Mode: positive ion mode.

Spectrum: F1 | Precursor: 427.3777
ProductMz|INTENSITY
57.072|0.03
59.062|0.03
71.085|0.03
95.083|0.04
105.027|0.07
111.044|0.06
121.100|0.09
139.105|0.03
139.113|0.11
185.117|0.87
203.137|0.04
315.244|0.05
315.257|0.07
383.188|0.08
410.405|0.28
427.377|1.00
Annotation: Ion C26H51O4+, likely [M+H]+ of C26H50O4; structure open. A better scan would help confirm this. Confidence 0.89. RT = 5.5 min.
Annotated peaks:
  m/z 427.377 C26H51O4+ (precursor)
  m/z 185.117 C10H17O3+
  m/z 139.113 C9H15O+
  m/z 121.100 C9H13+
  m/z 111.044 C6H7O2+
Chance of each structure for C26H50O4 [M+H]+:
  Dioctyl sebacate, CCCCCCCCOC(=O)CCCCCCCCC(=O)OCCCCCCCC: 28%
  bis (2ethylhexyl) sebacate, CCCCC(CC)COC(=O)CCCCCCCCC(=O)OCC(CC)CCCC: 6%
  not listed: 66%

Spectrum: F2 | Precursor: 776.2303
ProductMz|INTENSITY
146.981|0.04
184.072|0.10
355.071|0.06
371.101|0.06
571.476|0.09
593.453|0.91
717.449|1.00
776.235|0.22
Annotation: Likely siloxane background ion. A better scan would help confirm this. Confidence 0.93. RT = 5.5 min

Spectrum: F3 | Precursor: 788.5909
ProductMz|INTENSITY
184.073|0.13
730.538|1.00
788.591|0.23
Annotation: Ion formula probably C42H83N3O8P+. Confidence 0.58. RT = 5.6 min.
Annotated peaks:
  m/z 788.591 C42H83N3O8P+ (precursor)
  m/z 730.538 C40H77NO8P+ loss of C2H6N2
  m/z 184.073 C5H15NO4P+
Chance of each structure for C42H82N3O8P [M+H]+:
  CCCCCCCCCCCCCCCC(=O)OCC(COP(=O)([O-])OCC[N+](C)(C)C)OC(=O)CCCCCCCCCCCCC1(CCCC)N=N1: 14%
  CCCCCCCCCCCCCCCCCC(=O)OCC(COP(=O)([O-])OCC[N+](C)(C)C)OC(=O)CCCCCCCCCCC1(CCCC)N=N1: 5%
  CCCCCCCCCCCCCCCCCC(=O)OCC(COP(=O)([O-])OCC[N+](C)(C)C)OC(=O)CCCCC1(CCCCCCCCCC)N=N1: 3%
  not listed: 78%

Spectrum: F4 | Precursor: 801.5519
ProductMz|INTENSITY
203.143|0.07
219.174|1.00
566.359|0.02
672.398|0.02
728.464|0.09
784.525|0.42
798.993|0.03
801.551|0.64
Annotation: [M+NH4]+ of C48H69N3O6; best candidate, uncertain: Irganox 3114, CC(C)(C)c1cc(Cn2c(=O)n(Cc3cc(C(C)(C)C)c(O)c(C(C)(C)C)c3)c(=O)n(Cc3cc(C(C)(C)C)c(O)c(C(C)(C)C)c3)c2=O)cc(C(C)(C)C)c1O. Confidence 0.66. RT = 5.6 min.
Annotated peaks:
  m/z 801.551 C48H73N4O6+ (precursor)
  m/z 784.525 C48H70N3O6+ loss of NH3
  m/z 728.464 C44H62N3O6+ loss of C4H11N
  m/z 219.174 C15H23O+
  m/z 203.143 C14H19O+
Chance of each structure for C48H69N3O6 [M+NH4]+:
  Irganox 3114, CC(C)(C)c1cc(Cn2c(=O)n(Cc3cc(C(C)(C)C)c(O)c(C(C)(C)C)c3)c(=O)n(Cc3cc(C(C)(C)C)c(O)c(C(C)(C)C)c3)c2=O)cc(C(C)(C)C)c1O: 66%
  not listed: 34%

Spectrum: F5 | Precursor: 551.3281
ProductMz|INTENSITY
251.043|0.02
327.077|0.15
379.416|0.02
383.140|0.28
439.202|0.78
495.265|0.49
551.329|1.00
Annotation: [M+H]+ of C34H47O4P; best candidate, uncertain: bis(2,4-ditert-butylphenyl) phenyl phosphate, CC(C)(C)c1ccc(OP(=O)(Oc2ccccc2)Oc2ccc(C(C)(C)C)cc2C(C)(C)C)c(C(C)(C)C)c1. Class: Organic phosphoric acids and derivatives. Confidence 0.55. RT = 5.6 min.
Annotated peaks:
  m/z 551.329 C34H48O4P+ (precursor)
  m/z 495.265 C30H40O4P+ loss of C4H8
  m/z 439.202 C26H32O4P+ loss of C8H16
  m/z 383.140 C22H24O4P+ loss of C12H24
  m/z 327.077 C18H16O4P+
Chance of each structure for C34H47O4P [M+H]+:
  bis(2,4-ditert-butylphenyl) phenyl phosphate, CC(C)(C)c1ccc(OP(=O)(Oc2ccccc2)Oc2ccc(C(C)(C)C)cc2C(C)(C)C)c(C(C)(C)C)c1: 55%
  not listed: 45%

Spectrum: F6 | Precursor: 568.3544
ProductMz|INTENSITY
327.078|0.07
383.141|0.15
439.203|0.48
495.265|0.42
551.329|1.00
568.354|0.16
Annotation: Ion C34H51NO4P+, likely [M+NH4]+ of C34H47O4P; structure open. Confidence 0.90. RT = 5.6 min.
Annotated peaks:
  m/z 568.354 C34H51NO4P+ (precursor)
  m/z 551.329 C34H48O4P+ loss of NH3
  m/z 495.265 C30H40O4P+ loss of C4H11N
  m/z 439.203 C26H32O4P+ loss of C8H19N
  m/z 383.141 C22H24O4P+ loss of C12H27N
  m/z 327.078 C18H16O4P+
Chance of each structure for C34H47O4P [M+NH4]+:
  bis(2,4-ditert-butylphenyl) phenyl phosphate, CC(C)(C)c1ccc(OP(=O)(Oc2ccccc2)Oc2ccc(C(C)(C)C)cc2C(C)(C)C)c(C(C)(C)C)c1: 22%
  CC(C)(C)c1ccc(OP(=O)(Oc2ccc(C(C)(C)C)cc2)Oc2ccc(C(C)(C)C)cc2C(C)(C)C)cc1 (in silico): 12%
  not listed: 66%

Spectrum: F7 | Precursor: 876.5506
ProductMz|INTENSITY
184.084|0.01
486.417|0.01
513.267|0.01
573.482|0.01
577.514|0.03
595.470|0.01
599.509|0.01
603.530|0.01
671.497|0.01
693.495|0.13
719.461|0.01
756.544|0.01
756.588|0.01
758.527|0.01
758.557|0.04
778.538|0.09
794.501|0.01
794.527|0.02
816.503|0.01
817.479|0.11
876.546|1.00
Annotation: Ion C50H80NNaO8P+, likely [M+Na]+ of C50H80NO8P; structure open. A better scan would help confirm this. Confidence 0.85. RT = 5.7 min.
Annotated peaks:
  m/z 876.546 C50H80NNaO8P+ (precursor)
  m/z 817.479 C47H71NaO8P+ loss of C3H9N
  m/z 756.588 C48H79NNaO4+ loss of C2HO4P

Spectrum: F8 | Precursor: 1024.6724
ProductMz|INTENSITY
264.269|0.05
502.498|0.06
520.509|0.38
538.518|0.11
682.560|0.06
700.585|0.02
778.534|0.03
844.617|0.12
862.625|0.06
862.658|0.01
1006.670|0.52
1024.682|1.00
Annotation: Tentatively iGb3Cer d18:1/16:0, CCCCCCCCCCCCCC=CC(O)C(COC1OC(CO)C(OC2OC(CO)C(O)C(OC3OC(CO)C(O)C(O)C3O)C2O)C(O)C1O)NC(=O)CCCCCCCCCCCCCCC or a related isomer (C52H97NO18, [M+H]+). Confidence 0.53. RT = 5.7 min.
Annotated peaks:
  m/z 1024.682 C52H98NO18+ (precursor)
  m/z 1006.670 C52H96NO17+ loss of H2O
  m/z 862.625 C46H88NO13+ loss of C6H10O5
  m/z 844.617 C46H86NO12+ loss of C6H12O6
  m/z 778.534 C40H76NO13+
  m/z 682.560 C40H76NO7+
  m/z 502.498 C34H64NO+
  m/z 264.269 C18H34N+
Chance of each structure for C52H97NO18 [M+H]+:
  CCCCCCCCCCCCCC=CC(O)C(COC1OC(CO)C(OC2OC(CO)C(OC3OC(CO)C(O)C(O)C3O)C(O)C2O)C(O)C1O)NC(=O)CCCCCCCCCCCCCCC: 27%
  iGb3Cer d18:1/16:0, CCCCCCCCCCCCCC=CC(O)C(COC1OC(CO)C(OC2OC(CO)C(O)C(OC3OC(CO)C(O)C(O)C3O)C2O)C(O)C1O)NC(=O)CCCCCCCCCCCCCCC: 7%
  CCCCCCCCCCCCCC=CC(O)C(COC1OC(COC2OC(COC3OC(CO)C(O)C(O)C3O)C(O)C(O)C2O)C(O)C(O)C1O)NC(=O)CCCCCCCCCCCCCCC: 4%
  not listed: 62%

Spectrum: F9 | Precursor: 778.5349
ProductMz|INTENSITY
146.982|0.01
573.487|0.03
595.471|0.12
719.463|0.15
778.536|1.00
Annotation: Ion formula probably C42H78NNaO8P+. Confidence 0.51. RT = 5.7 min.
Annotated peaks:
  m/z 778.536 C42H78NNaO8P+ (precursor)
  m/z 719.463 C39H69NaO8P+ loss of C3H9N
  m/z 146.982 C2H5NaO4P+

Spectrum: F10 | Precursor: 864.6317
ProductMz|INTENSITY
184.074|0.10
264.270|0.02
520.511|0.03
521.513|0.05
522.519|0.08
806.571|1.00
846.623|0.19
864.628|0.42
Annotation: Ion formula probably C46H88NO13+. The selected precursor is its M+2 isotope peak. Confidence 0.73. RT = 5.8 min

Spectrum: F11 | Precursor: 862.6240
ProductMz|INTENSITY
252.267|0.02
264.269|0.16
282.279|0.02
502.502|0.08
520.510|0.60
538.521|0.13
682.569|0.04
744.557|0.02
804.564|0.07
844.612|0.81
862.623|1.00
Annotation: A weak lead: Hex2Cer 34:1;O2, C46H87NO13, [M+H]+. Confidence 0.67. RT = 5.9 min.
Annotated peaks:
  m/z 862.623 C46H88NO13+ (precursor)
  m/z 844.612 C46H86NO12+ loss of H2O
  m/z 538.521 C34H68NO3+
  m/z 520.510 C34H66NO2+
  m/z 264.269 C18H34N+

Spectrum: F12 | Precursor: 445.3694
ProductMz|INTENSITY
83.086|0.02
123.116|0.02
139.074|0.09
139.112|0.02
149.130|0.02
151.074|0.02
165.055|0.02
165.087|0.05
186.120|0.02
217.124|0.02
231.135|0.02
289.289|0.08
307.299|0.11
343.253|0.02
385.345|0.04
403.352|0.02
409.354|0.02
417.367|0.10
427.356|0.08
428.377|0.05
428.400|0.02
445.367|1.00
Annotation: Ion formula probably C29H49O3+. A better scan would help confirm this. Confidence 0.86. RT = 5.9 min.
Annotated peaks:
  m/z 445.367 C29H49O3+ (precursor)
  m/z 427.356 C29H47O2+ loss of H2O
  m/z 385.345 C27H45O+ loss of C2H4O2
  m/z 307.299 C21H39O+ loss of C8H10O2
  m/z 289.289 C21H37+ loss of C8H12O3
  m/z 165.055 C9H9O3+
  m/z 139.112 C9H15O+
  m/z 139.074 C8H11O2+
  m/z 123.116 C9H15+
  m/z 83.086 C6H11+

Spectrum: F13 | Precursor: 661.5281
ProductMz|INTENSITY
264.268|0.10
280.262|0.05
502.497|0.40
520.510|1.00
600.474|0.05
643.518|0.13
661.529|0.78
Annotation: Probably PE-Cer 34:1;O2, C36H73N2O6P, as [M+H]+. Confidence 0.73. RT = 5.9 min.
Annotated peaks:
  m/z 661.529 C36H74N2O6P+ (precursor)
  m/z 643.518 C36H72N2O5P+ loss of H2O
  m/z 600.474 C34H67NO5P+ loss of C2H7NO
  m/z 520.510 C34H66NO2+ loss of C2H8NO4P
  m/z 502.497 C34H64NO+ loss of C2H10NO5P
  m/z 280.262 C18H34NO+
  m/z 264.268 C18H34N+

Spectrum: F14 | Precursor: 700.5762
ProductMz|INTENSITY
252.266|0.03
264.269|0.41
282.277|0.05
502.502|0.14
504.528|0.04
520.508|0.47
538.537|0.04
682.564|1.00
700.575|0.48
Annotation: Ion formula probably C40H78NO8+. A better scan would help confirm this. Confidence 0.72. RT = 6.2 min.
Annotated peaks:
  m/z 700.575 C40H78NO8+ (precursor)
  m/z 682.564 C40H76NO7+ loss of H2O
  m/z 520.508 C34H66NO2+ loss of C6H12O6
  m/z 264.269 C18H34N+

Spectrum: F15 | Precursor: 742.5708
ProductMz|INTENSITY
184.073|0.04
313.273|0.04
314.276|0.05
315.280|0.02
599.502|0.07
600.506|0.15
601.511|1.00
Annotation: Ion formula probably C42H81NO7P+. A better scan would help confirm this. Confidence 0.75. RT = 6.4 min.
Annotated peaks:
  m/z 599.502 C39H67O4+ loss of C3H14NO3P
  m/z 184.073 C5H15NO4P+

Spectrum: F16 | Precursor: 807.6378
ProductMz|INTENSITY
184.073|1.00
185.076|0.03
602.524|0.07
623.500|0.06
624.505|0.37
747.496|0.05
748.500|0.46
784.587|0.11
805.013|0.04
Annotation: A weak lead: SM 42:5;O2, C47H87N2O6P, [M+H]+. Confidence 0.68. RT = 6.5 min.
Annotated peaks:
  m/z 602.524 C35H73NO4P+
  m/z 184.073 C5H15NO4P+

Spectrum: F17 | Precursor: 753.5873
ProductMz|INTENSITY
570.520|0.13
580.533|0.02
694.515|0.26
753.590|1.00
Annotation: Ion C41H83N2NaO6P+, likely [M+Na]+ of C41H83N2O6P; structure open. Class: Sphingolipids. Confidence 0.86. RT = 6.5 min.
Annotated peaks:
  m/z 753.590 C41H83N2NaO6P+ (precursor)
  m/z 694.515 C38H74NNaO6P+ loss of C3H9N

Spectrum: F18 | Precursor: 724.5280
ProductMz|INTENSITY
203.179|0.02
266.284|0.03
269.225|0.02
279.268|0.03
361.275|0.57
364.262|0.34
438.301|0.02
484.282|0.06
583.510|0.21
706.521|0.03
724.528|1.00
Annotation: A weak lead: PE O-36:5, C41H74NO7P, [M+H]+. Confidence 0.59. RT = 6.6 min.
Annotated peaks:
  m/z 724.528 C41H75NO7P+ (precursor)
  m/z 706.521 C41H73NO6P+ loss of H2O
  m/z 583.510 C39H67O3+ loss of C2H8NO4P
  m/z 484.282 C25H43NO6P+
  m/z 361.275 C23H37O3+
  m/z 279.268 C19H35O+
  m/z 266.284 C18H36N+
  m/z 203.179 C15H23+

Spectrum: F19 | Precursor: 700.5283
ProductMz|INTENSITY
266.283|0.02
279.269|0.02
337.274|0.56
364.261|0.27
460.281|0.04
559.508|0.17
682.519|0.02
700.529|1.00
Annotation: A weak lead: PE O-34:3, C39H74NO7P, [M+H]+. Confidence 0.58. RT = 6.7 min.
Annotated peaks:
  m/z 700.529 C39H75NO7P+ (precursor)
  m/z 559.508 C37H67O3+ loss of C2H8NO4P
  m/z 460.281 C23H43NO6P+
  m/z 337.274 C21H37O3+

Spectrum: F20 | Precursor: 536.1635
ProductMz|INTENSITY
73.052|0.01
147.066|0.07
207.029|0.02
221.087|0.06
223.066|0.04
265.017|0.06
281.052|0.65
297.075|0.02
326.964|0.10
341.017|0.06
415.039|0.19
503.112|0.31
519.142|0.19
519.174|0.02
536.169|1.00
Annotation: Likely siloxane background ion. Confidence 0.95. RT = 6.9 min

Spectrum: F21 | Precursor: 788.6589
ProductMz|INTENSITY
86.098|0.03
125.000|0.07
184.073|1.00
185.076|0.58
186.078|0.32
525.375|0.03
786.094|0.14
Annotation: Lipid PC O-37:1 (C45H90NO7P, [M+H]+); chains and positions are not fixed. RT = 6.9 min

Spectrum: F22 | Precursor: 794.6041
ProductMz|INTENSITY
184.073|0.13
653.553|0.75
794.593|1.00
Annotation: Ion C46H85NO7P+, likely [M+H]+ of C46H84NO7P; structure open. Class: Glycerophospholipids. Confidence 0.82. RT = 7.0 min.
Annotated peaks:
  m/z 653.553 C43H73O4+ loss of C3H12NO3P
  m/z 184.073 C5H15NO4P+

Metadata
Species named by the depositors: Homo sapiens
Method: reversed-phase LC-MS QTOF positive mode
Clinical group: Diabetic
Neuropathy: Neuropathy
Title: Metabolomics Workbench ST000744 - GNPS - Metabolomics of intensive weight management clinic (IWMC) weight loss
Keywords: Metabolomics Workbench, ST000744, MS analysis
MassIVE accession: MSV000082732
